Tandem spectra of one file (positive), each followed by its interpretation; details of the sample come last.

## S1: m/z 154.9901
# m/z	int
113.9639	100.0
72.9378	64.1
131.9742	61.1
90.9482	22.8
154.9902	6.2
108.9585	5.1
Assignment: Reads as inorganic or metal-containing ion. Retention 503 s.

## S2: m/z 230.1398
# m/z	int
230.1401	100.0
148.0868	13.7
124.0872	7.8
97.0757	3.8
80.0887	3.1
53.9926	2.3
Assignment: Tentative composition C12H16N5+. Retention 509 s.
Peak formulas, by exact mass: 97.0757 = C5H9N2+; 124.0872 = C6H10N3+; 148.0868 = C8H10N3+ (loss of C4H6N2); 230.1401 = C12H16N5+ (precursor)

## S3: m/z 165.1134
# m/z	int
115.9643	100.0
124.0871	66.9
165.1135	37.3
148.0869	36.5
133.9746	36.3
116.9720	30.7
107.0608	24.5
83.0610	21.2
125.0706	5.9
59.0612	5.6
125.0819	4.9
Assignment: Tentative composition C8H13N4+. Retention 512 s.

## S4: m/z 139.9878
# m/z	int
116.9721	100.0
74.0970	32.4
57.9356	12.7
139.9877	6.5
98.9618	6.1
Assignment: Reads as inorganic or metal-containing ion. A better scan would help confirm this. Retention 514 s.

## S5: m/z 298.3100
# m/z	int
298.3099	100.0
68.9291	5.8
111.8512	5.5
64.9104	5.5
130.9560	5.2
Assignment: Tentative composition C19H40NO+. Retention 516 s.

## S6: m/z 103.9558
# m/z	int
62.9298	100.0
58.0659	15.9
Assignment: Reads as inorganic or metal-containing ion. A better scan would help confirm this. Retention 517 s.

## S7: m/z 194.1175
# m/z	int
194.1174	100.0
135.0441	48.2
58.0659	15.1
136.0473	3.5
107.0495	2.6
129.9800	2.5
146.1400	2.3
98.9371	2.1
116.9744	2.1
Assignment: [M]+ of C11H16NO2; best candidate, uncertain: (4-carboxyphenyl)methyl-trimethylazanium, C[N+](C)(C)Cc1ccc(C(=O)O)cc1. Retention 519 s.
Candidates for C11H16NO2 [M]+, with the chance of each: (4-carboxyphenyl)methyl-trimethylazanium, C[N+](C)(C)Cc1ccc(C(=O)O)cc1 57%; (3-carboxyphenyl)methyl-trimethylazanium, C[N+](C)(C)Cc1cccc(C(=O)O)c1 6%; none of these 37%
Peak formulas, by exact mass: 58.0659 = C3H8N+; 107.0495 = C7H7O+ (loss of C4H9NO); 135.0441 = C8H7O2+ (loss of C3H9N); 194.1174 = C11H16NO2+ (precursor)

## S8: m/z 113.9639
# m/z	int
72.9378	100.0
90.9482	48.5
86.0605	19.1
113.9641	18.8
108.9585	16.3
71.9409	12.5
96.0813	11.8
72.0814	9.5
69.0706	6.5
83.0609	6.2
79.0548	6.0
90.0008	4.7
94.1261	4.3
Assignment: Probably not a sample metabolite as such: iron adduct ion, FeC2H4NO+. Retention 519 s.

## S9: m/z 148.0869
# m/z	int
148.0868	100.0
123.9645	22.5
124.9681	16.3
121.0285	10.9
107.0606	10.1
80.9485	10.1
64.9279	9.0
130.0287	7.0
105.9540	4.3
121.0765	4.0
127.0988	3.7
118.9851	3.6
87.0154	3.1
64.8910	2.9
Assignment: Tentative composition C8H10N3+. Retention 520 s.

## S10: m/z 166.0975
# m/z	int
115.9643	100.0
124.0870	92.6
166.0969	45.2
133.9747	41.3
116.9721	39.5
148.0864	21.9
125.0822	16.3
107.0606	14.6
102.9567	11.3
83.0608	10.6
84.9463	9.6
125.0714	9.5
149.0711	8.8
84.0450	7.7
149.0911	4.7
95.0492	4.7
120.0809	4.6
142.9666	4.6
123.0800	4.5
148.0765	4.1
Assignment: The ion is C8H12N3O+. A better scan would help confirm this. Retention 523 s.

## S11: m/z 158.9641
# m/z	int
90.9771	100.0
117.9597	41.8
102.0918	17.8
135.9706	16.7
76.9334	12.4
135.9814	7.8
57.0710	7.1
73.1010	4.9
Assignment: Reads as inorganic or metal-containing ion. Retention 527 s.

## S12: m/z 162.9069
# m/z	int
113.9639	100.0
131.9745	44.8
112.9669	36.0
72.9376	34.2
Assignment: Reads as inorganic or metal-containing ion. Retention 532 s.

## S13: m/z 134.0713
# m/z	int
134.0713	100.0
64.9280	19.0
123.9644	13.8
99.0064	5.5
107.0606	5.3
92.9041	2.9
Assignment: The ion is C7H8N3+. A better scan would help confirm this. Retention 533 s.

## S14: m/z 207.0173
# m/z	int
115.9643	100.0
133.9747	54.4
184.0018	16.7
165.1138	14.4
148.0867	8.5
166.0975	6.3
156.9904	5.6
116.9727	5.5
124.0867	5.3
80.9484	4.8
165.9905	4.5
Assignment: No formula scored well. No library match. Retention 536 s.

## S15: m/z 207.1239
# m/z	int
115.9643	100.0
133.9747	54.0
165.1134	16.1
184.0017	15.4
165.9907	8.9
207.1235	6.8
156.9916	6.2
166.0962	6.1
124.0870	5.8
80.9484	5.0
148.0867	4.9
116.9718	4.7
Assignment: The ion is C10H15N4O+. Another ion of the same compound would help confirm this. Much of the strong signal is not assigned to this ion. Retention 538 s.

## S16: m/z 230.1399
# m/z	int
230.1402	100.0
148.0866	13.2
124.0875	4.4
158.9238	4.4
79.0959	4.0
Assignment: Ion C12H16N5+, likely [M+H]+ of C12H15N5; structure open. A better scan would help confirm this. Retention 539 s.
Peak formulas, by exact mass: 124.0875 = C6H10N3+; 148.0866 = C8H10N3+ (loss of C4H6N2); 230.1402 = C12H16N5+ (precursor)

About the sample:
Source: Rattus norvegicus
Mass spectrometer: Q Exactive
Preparation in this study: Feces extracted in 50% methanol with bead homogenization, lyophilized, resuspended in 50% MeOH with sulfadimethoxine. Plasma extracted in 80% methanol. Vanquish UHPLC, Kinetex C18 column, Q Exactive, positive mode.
Run details: latitude and longitude as deposited: 42.06 N, 87.67 W; material: blood plasma; time: time point 4; sleep: ad libitum; extract: methanol-water methanol-water (4:1); treatment: control diet; strain: Sprague Dawley; method: C18 reverse phase, positive mode, Q Exactive
Title: ONR Primary - Stool and Plasma
Keywords: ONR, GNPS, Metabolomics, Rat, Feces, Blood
